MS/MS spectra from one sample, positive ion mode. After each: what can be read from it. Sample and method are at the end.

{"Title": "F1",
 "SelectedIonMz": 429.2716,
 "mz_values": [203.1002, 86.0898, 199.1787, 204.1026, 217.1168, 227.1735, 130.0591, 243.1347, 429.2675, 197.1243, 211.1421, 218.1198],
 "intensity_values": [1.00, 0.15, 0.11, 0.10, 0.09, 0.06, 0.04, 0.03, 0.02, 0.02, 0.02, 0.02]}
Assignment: C20H37N4O6+; most likely C20H36N4O6 as [M+H]+. No structure assigned. It comes off at 115 s.

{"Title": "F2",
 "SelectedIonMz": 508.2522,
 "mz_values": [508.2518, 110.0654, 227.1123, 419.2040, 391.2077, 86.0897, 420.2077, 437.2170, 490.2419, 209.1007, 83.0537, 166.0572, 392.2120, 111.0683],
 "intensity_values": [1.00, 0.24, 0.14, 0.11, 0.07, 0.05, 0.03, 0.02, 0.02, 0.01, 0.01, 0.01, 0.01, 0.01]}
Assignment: Ion formula C22H34N7O7+; adduct and structure open. This scan alone may not settle the call. It comes off at 115 s.

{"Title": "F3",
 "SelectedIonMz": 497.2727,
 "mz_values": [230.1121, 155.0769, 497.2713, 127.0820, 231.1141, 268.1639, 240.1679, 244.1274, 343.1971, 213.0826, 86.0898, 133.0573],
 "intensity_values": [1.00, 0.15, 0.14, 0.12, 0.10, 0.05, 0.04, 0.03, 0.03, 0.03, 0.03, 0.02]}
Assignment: Tentatively CCC(C)C(NC(=O)C1CCCN1C(=O)CN)C(=O)N1CCCC1C(=O)NC(CC(N)=O)C(=O)O or a related isomer (C22H36N6O7, [M+H]+). Class: Polypeptides. It comes off at 113 s.
Candidates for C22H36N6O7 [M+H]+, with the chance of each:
  CCC(C)C(NC(=O)C1CCCN1C(=O)CN)C(=O)N1CCCC1C(=O)NC(CC(N)=O)C(=O)O (0.30)
  CC(C)CC(NC(=O)C1CCCN1C(=O)CN)C(=O)N1CCCC1C(=O)NC(CC(N)=O)C(=O)O (in silico) (0.10)
  other (0.60)

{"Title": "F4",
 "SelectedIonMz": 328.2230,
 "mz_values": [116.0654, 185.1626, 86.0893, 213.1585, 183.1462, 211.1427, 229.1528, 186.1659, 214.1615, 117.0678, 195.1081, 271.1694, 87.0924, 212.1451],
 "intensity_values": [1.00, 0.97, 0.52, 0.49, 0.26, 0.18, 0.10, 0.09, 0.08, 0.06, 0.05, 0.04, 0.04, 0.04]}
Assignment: Ion formula C16H30N3O4+; adduct and structure open. This scan alone may not settle the call. It comes off at 124 s.

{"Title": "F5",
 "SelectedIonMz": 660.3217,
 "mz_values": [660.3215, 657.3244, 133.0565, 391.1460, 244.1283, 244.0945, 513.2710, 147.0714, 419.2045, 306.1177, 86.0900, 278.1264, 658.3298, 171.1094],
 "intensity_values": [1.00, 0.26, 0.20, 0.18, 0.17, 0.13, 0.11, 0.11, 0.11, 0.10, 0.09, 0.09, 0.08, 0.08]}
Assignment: C27H46N7O12+; most likely C27H45N7O12 as [M+H]+. No structure assigned. It comes off at 118 s.

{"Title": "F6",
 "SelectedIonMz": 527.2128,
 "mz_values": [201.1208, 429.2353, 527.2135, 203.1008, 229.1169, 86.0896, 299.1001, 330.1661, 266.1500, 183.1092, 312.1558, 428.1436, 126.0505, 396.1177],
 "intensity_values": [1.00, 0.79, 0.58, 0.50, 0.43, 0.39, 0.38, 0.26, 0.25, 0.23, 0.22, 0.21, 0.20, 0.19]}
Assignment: Neutral losses: H3PO4 to 429.2353. Ion formula probably C19H36N4O11P+. This scan alone may not settle the call. It comes off at 124 s.

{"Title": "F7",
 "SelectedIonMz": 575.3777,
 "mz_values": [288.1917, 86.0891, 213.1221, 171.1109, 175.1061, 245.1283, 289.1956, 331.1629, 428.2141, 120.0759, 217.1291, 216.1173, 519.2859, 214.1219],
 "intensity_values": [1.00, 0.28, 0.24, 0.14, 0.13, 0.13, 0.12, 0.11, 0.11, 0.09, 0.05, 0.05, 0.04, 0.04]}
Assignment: Ion formula probably C26H51N6O8+. This scan alone may not settle the call. It comes off at 121 s.

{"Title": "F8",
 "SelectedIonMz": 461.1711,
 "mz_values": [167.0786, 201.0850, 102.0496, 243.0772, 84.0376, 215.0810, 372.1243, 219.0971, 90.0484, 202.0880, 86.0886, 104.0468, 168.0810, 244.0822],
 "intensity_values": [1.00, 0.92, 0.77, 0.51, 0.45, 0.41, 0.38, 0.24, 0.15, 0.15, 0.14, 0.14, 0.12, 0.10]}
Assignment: C18H29N4O8S+; most likely C18H28N4O8S as [M+H]+. No structure assigned. It comes off at 113 s.
Candidates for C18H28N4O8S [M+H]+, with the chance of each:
  CSCCC(NC(=O)C1CCC(=O)N1)C(=O)NC(CCC(=O)O)C(=O)NC(C)C(=O)O (in silico) (0.21)
  other (0.79)

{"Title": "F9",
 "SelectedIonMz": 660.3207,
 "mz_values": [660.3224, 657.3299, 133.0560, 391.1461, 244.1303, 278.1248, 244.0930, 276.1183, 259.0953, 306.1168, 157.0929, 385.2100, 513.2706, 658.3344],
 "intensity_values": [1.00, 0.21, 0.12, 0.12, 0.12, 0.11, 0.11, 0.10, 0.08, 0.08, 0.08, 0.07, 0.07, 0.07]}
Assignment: C27H46N7O12+; most likely C27H45N7O12 as [M+H]+. No structure assigned. This scan alone may not settle the call. It comes off at 118 s.

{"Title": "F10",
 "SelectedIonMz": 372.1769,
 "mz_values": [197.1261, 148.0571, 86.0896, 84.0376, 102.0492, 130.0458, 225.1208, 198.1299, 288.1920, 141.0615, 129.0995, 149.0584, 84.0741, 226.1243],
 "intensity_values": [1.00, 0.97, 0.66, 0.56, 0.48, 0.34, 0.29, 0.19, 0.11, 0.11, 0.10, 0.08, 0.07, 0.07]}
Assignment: Ion formula probably C16H26N3O7+. Some main peaks are unassigned, so the spectrum may be mixed. It comes off at 120 s.

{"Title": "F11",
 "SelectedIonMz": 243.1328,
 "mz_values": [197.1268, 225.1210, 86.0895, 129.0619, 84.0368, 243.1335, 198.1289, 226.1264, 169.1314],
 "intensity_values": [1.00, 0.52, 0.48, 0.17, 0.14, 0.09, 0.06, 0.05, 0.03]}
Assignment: Neutral losses: H2O to 225.1210, CH2O2 to 197.1268. C11H19N2O4+; most likely C11H18N2O4 as [M+H]+. No structure assigned. This scan alone may not settle the call. It comes off at 108 s.
Candidates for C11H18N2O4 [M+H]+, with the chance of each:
  PyroglutamylIsoleucine, CCC(C)C(NC(=O)C1CCC(=O)N1)C(=O)O (0.11)
  Pyroglutamylleucine, CC(C)CC(NC(=O)C1CCC(=O)N1)C(=O)O (0.05)
  other (0.84)

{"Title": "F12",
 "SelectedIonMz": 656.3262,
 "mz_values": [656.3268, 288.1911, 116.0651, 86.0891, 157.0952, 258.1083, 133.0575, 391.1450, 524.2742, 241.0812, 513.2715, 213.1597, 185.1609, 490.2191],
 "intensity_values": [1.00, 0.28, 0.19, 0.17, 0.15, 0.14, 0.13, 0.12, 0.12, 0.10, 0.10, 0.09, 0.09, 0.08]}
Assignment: C28H46N7O11+; most likely C28H45N7O11 as [M+H]+. No structure assigned. This scan alone may not settle the call. It comes off at 119 s.
Candidates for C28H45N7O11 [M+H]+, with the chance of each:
  CCC(C)C(NC(=O)C(CCC(=O)O)NC(=O)C1CCCN1C(=O)C1CCCN1C(=O)C(N)CO)C(=O)NC(CC(N)=O)C(=O)O (0.11)
  other (0.89)

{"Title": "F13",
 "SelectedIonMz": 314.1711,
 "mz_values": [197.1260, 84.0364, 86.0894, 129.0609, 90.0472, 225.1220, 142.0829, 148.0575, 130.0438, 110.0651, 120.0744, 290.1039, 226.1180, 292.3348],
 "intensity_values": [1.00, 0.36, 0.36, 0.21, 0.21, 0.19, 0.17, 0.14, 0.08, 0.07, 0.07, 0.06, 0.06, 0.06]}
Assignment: C14H24N3O5+; most likely C14H23N3O5 as [M+H]+. No structure assigned. It comes off at 112 s.

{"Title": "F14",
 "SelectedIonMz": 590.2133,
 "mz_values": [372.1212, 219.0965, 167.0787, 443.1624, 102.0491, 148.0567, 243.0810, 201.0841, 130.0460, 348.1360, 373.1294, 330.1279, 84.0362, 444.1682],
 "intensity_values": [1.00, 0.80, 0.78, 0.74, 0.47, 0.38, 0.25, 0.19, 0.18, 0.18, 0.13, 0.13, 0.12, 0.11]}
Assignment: C23H36N5O11S+; most likely C23H35N5O11S as [M+H]+. No structure assigned. It comes off at 113 s.
Candidates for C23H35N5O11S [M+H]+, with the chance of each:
  CSCCC(NC(=O)C1CCC(=O)N1)C(=O)NC(CCC(=O)O)C(=O)NC(C)C(=O)NC(CCC(=O)O)C(=O)O (in silico) (0.21)
  other (0.79)

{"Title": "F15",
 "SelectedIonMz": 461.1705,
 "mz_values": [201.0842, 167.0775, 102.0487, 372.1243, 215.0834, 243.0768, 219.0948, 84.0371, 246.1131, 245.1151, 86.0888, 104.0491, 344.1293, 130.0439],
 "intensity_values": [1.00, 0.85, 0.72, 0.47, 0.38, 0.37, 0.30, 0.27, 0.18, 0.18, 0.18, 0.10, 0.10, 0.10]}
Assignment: C18H29N4O8S+; most likely C18H28N4O8S as [M+H]+. No structure assigned. It comes off at 115 s.
Candidates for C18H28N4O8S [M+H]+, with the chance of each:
  CSCCC(NC(=O)C1CCC(=O)N1)C(=O)NC(CCC(=O)O)C(=O)NC(C)C(=O)O (in silico) (0.21)
  other (0.79)

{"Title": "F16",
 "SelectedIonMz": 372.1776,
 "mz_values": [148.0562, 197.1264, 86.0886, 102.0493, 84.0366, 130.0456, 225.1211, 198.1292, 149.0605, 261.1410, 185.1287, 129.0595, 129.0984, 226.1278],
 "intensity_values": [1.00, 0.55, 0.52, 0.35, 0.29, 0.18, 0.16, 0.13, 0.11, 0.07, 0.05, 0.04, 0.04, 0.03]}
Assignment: Ion formula probably C16H26N3O7+. Some main peaks are unassigned, so the spectrum may be mixed. It comes off at 121 s.

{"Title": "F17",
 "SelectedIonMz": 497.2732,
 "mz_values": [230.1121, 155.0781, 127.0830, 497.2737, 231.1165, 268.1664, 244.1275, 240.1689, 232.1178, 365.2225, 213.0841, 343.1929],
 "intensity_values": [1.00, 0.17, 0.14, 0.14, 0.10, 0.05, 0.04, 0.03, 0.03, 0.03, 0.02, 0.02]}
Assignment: Tentatively CCC(C)C(NC(=O)C1CCCN1C(=O)CN)C(=O)N1CCCC1C(=O)NC(CC(N)=O)C(=O)O or a related isomer (C22H36N6O7, [M+H]+). It comes off at 112 s.
Candidates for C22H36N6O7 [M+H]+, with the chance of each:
  CCC(C)C(NC(=O)C1CCCN1C(=O)CN)C(=O)N1CCCC1C(=O)NC(CC(N)=O)C(=O)O (0.30)
  CC(C)CC(NC(=O)C1CCCN1C(=O)CN)C(=O)N1CCCC1C(=O)NC(CC(N)=O)C(=O)O (in silico) (0.10)
  other (0.60)

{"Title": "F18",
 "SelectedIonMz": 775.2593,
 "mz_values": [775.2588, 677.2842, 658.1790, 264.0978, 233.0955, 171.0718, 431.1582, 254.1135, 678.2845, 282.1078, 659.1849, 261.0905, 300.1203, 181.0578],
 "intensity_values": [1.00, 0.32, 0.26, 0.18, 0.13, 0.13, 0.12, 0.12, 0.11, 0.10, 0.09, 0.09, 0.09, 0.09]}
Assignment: Neutral losses: H3PO4 to 677.2842. No confident formula. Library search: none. It comes off at 122 s.

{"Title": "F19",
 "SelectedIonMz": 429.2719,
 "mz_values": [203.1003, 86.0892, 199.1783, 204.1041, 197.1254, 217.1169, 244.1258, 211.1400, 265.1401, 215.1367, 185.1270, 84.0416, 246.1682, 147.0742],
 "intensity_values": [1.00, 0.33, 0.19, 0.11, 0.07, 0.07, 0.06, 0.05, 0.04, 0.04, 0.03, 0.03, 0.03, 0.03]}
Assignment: Ion formula probably C20H37N4O6+. This scan alone may not settle the call. It comes off at 116 s.

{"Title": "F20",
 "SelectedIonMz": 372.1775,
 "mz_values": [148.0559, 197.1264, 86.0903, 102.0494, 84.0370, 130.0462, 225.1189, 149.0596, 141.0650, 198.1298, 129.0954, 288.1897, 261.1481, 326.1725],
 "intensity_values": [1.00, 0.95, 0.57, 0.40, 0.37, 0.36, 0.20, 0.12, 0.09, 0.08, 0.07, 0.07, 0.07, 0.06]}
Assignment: Ion formula probably C16H26N3O7+. Some main peaks are unassigned, so the spectrum may be mixed. It comes off at 122 s.

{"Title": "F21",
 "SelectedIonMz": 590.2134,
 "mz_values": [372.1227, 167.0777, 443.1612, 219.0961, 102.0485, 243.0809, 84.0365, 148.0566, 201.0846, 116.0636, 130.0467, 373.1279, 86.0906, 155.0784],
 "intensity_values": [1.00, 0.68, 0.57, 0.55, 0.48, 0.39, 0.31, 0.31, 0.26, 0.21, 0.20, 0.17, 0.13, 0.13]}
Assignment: C23H36N5O11S+; most likely C23H35N5O11S as [M+H]+. No structure assigned. It comes off at 115 s.
Candidates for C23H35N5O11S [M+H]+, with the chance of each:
  CSCCC(NC(=O)C1CCC(=O)N1)C(=O)NC(CCC(=O)O)C(=O)NC(C)C(=O)NC(CCC(=O)O)C(=O)O (in silico) (0.21)
  other (0.79)

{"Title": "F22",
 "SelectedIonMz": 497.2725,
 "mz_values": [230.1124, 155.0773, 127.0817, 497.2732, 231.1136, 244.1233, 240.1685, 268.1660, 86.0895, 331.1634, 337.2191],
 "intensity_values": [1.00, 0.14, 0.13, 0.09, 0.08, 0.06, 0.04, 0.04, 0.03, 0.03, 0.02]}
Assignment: Tentatively CCC(C)C(NC(=O)C1CCCN1C(=O)CN)C(=O)N1CCCC1C(=O)NC(CC(N)=O)C(=O)O or a related isomer (C22H36N6O7, [M+H]+). It comes off at 111 s.
Candidates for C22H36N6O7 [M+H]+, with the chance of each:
  CCC(C)C(NC(=O)C1CCCN1C(=O)CN)C(=O)N1CCCC1C(=O)NC(CC(N)=O)C(=O)O (0.30)
  CC(C)CC(NC(=O)C1CCCN1C(=O)CN)C(=O)N1CCCC1C(=O)NC(CC(N)=O)C(=O)O (in silico) (0.10)
  other (0.60)

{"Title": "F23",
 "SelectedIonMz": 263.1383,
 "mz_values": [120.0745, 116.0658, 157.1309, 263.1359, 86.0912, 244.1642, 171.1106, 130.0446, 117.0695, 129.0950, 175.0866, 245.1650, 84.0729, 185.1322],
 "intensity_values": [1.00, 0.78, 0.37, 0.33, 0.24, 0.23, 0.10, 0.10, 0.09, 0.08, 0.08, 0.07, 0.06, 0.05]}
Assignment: Ion formula probably C14H19N2O3+. Some main peaks are unassigned, so the spectrum may be mixed. It comes off at 109 s.

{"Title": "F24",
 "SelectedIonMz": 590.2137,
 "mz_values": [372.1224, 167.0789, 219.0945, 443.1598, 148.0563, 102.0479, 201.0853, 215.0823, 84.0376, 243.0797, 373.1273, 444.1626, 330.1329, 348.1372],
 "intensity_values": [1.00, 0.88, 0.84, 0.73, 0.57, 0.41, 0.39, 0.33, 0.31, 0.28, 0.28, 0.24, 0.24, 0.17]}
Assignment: C23H36N5O11S+; most likely C23H35N5O11S as [M+H]+. No structure assigned. It comes off at 112 s.
Candidates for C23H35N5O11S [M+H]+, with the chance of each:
  CSCCC(NC(=O)C1CCC(=O)N1)C(=O)NC(CCC(=O)O)C(=O)NC(C)C(=O)NC(CCC(=O)O)C(=O)O (in silico) (0.21)
  other (0.79)

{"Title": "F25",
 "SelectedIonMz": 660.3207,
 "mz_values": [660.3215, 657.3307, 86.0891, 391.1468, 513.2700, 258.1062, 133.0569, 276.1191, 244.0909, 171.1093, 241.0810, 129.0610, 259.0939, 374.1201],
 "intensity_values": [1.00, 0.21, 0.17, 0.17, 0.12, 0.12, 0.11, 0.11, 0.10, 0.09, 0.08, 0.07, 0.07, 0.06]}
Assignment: C27H46N7O12+; most likely C27H45N7O12 as [M+H]+. No structure assigned. It comes off at 116 s.

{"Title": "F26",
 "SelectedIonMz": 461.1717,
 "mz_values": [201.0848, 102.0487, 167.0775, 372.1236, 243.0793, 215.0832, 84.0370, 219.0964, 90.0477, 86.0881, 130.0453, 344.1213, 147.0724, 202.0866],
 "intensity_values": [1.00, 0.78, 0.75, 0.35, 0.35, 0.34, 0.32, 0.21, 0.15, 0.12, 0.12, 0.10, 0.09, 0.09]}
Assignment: C18H29N4O8S+; most likely C18H28N4O8S as [M+H]+. No structure assigned. It comes off at 112 s.
Candidates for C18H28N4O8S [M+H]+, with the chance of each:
  CSCCC(NC(=O)C1CCC(=O)N1)C(=O)NC(CCC(=O)O)C(=O)NC(C)C(=O)O (in silico) (0.21)
  other (0.79)

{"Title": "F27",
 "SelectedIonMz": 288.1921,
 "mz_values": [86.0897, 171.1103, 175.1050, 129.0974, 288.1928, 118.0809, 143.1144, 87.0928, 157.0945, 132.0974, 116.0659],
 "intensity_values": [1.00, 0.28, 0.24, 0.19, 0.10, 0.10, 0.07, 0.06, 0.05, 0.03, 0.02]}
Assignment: Ion formula probably C13H26N3O4+. This scan alone may not settle the call. Some main peaks are unassigned, so the spectrum may be mixed. It comes off at 119 s.

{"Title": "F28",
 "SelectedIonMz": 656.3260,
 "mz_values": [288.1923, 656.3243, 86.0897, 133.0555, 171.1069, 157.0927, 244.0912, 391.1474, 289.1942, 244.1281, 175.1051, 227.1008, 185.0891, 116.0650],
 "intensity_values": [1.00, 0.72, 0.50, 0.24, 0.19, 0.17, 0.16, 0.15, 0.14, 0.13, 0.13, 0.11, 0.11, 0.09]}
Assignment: C28H46N7O11+; most likely C28H45N7O11 as [M+H]+. No structure assigned. This scan alone may not settle the call. It comes off at 120 s.
Candidates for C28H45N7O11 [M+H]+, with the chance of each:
  CCC(C)C(NC(=O)C(CCC(=O)O)NC(=O)C1CCCN1C(=O)C1CCCN1C(=O)C(N)CO)C(=O)NC(CC(N)=O)C(=O)O (0.13)
  other (0.87)

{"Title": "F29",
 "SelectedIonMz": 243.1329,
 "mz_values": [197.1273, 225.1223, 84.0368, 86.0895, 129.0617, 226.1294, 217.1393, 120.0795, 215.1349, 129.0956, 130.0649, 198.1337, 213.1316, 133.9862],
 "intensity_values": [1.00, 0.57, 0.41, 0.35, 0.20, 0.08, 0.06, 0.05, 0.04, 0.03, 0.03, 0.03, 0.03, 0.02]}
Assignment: Neutral losses: H2O to 225.1223, CH2O2 to 197.1273. C11H19N2O4+; most likely C11H18N2O4 as [M+H]+. No structure assigned. This scan alone may not settle the call. It comes off at 110 s.
Candidates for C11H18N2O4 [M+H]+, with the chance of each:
  PyroglutamylIsoleucine, CCC(C)C(NC(=O)C1CCC(=O)N1)C(=O)O (0.12)
  Pyroglutamylleucine, CC(C)CC(NC(=O)C1CCC(=O)N1)C(=O)O (0.06)
  other (0.82)

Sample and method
Source given for the study: Homo sapiens
Mass spectrometer: maXis
Preparation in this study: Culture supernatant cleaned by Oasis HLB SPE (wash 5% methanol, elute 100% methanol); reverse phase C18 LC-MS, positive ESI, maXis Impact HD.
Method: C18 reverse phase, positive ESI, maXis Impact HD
Extract: SPE, 100% methanol elution
Medium: tryptic soy broth
Material: culture supernatant
Setting: aerobic
Title: HMP cultures full set
MassIVE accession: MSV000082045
